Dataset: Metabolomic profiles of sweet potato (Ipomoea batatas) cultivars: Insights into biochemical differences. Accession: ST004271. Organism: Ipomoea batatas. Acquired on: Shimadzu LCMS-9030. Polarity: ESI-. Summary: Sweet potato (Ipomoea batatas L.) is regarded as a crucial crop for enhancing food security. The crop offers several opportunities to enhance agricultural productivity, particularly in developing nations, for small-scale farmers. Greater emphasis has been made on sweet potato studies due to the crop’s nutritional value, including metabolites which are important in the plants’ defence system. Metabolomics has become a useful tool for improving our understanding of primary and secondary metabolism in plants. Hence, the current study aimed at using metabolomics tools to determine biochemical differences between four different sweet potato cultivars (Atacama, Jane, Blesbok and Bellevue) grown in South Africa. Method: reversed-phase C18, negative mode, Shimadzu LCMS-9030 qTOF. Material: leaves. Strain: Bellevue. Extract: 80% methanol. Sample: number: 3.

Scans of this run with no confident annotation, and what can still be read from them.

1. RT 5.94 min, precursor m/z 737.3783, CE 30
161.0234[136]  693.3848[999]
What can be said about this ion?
Tentative composition C38H57O14-. This scan alone may not settle the call.
Annotated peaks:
- 693.3848 C37H57O12- loss of CO2
- 161.0234 C9H5O3-

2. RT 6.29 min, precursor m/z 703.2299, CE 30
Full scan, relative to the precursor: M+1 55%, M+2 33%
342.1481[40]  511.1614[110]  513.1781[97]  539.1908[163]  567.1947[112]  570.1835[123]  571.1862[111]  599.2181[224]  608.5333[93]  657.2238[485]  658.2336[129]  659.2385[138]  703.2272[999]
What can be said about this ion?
Mass differences fit CO2 to 659.2385, CH2O2 to 657.2238, C5H8O4 to 571.1862. Ranked ion formulas (unconfirmed): C39H40ClO10- (93% of fragment height). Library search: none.

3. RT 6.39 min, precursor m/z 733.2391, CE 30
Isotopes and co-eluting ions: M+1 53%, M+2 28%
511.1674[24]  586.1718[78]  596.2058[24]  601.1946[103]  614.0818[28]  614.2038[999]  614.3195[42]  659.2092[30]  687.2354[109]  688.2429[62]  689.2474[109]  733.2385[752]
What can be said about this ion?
Mass differences fit CO2 to 689.2474, C5H8O4 to 601.1946. Formula: undetermined. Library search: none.

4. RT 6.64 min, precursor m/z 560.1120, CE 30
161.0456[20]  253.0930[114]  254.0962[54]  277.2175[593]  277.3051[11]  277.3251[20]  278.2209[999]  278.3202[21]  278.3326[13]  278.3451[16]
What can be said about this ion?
Likely multiply charged ion. This ion alone may not settle the call. The spectrum may be mixed.

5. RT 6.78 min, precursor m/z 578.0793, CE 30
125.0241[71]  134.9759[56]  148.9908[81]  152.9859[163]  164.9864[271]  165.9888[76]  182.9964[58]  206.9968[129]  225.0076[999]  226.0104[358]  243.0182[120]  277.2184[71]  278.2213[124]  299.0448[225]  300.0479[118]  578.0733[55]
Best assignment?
Ranked ion formulas (unconfirmed): C16H26N3O16P2- (90% of fragment height). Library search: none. The spectrum may be mixed.

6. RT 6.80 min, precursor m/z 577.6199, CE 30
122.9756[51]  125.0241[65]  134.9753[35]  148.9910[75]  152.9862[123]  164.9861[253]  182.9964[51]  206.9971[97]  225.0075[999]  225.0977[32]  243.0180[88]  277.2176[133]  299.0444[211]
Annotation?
Likely multiply charged ion. This ion alone may not settle the call. The spectrum may be mixed.

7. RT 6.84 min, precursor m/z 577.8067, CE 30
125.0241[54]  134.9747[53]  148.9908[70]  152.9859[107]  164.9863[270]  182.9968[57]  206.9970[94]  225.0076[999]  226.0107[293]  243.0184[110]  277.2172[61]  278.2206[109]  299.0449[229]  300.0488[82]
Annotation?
Likely multiply charged ion. This ion alone may not settle the call. The spectrum may be mixed.

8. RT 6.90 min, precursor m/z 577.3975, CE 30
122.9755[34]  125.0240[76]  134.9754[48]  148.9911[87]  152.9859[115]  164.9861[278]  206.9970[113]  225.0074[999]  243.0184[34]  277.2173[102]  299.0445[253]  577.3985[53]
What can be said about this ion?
Likely multiply charged ion. This ion alone may not settle the call. The spectrum may be mixed.

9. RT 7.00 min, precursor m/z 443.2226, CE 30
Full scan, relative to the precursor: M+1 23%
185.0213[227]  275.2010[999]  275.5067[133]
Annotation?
C22H36O7P-; most likely C22H37O7P as [M-H]-. No structure assigned. This scan alone may not settle the call.
Annotated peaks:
- 275.2010 C18H27O2-
- 185.0213 C4H10O6P-
Ranked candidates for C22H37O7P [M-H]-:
- 0.10 CCC=CCC=CCC=CCC=CCCCCC(=O)OCC(O)COP(=O)(O)OC (in silico)
- 0.05 CCC=CCC=CCC=CCC=CCCCCC(=O)OC(CO)COP(=O)(O)OC (in silico)
- 0.85 something else

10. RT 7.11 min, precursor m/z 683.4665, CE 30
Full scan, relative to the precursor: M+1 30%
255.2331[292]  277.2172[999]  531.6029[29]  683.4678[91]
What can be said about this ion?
C38H68O8P-; most likely C38H69O8P as [M-H]-. No structure assigned.
Annotated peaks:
- 683.4678 C38H68O8P- (precursor)
- 277.2172 C18H29O2-
- 255.2331 C16H31O2-
Ranked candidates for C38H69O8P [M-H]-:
- 0.28 CCC=CCC=CCC=CCCCCCCCC(=O)OC(COC(=O)CCCCCCCCCCCCCCC)COP(=O)(O)OC
- 0.04 CCC=CCC=CCC=CCCCCCCCC(=O)OCC(COP(=O)(O)OC)OC(=O)CCCCCCCCCCCCCCC (in silico)
- 0.68 something else

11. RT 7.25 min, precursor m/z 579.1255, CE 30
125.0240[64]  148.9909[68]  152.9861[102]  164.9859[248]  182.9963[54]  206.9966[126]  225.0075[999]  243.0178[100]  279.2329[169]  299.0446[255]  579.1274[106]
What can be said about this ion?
Ranked ion formulas (unconfirmed): C19H31O18S- (100% of fragment height). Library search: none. The spectrum may be mixed.

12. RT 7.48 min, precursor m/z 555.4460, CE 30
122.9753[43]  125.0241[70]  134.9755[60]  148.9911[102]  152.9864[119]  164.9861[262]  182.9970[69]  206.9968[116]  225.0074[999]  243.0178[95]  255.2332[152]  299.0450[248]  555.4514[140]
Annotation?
Ranked ion formulas (unconfirmed): C27H64N4O3PS- (93% of fragment height). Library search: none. The spectrum may be mixed.

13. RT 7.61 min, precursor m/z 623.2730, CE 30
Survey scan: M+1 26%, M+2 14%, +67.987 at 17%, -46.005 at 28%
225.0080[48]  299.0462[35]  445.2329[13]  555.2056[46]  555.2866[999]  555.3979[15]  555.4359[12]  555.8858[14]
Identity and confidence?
Composition C26H48NaO13S-; not identified further. This ion alone may not settle the call.

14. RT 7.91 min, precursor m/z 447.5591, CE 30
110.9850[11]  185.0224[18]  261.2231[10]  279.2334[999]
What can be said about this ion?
Likely multiply charged ion. This ion alone may not settle the call. The spectrum may be mixed.

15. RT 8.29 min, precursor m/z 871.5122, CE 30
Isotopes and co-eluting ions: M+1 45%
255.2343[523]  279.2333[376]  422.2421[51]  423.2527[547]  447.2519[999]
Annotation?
Tentative composition C42H81O14P2-. This ion alone may not settle the call.
Annotated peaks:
- 279.2333 C18H31O2-

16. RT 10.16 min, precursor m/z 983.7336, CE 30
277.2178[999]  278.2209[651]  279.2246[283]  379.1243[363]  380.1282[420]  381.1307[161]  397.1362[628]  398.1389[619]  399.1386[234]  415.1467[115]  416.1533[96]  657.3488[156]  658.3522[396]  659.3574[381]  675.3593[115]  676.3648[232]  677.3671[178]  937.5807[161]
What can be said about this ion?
Tentative composition C56H104O11P-. The spectrum may be mixed.

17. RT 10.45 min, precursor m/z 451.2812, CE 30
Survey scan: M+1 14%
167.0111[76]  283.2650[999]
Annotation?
[M-H]- of C22H45O7P; a weak lead is CCCCCCCCCCCCCCCCCC(=O)OCC(O)COP(=O)(O)OC or something close to it.
Annotated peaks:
- 283.2650 C18H35O2-
- 167.0111 C4H8O5P-
Ranked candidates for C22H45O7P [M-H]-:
- 0.55 CCCCCCCCCCCCCCCCCC(=O)OCC(O)COP(=O)(O)OC
- 0.03 CCCCCCCCCCCCCCCCCC(=O)OC(CO)COP(=O)(O)OC (in silico)
- 0.42 something else

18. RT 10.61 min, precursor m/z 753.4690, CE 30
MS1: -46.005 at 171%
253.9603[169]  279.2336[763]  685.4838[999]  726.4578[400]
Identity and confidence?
Tentative composition C39H71NaO10P-. This ion alone may not settle the call.
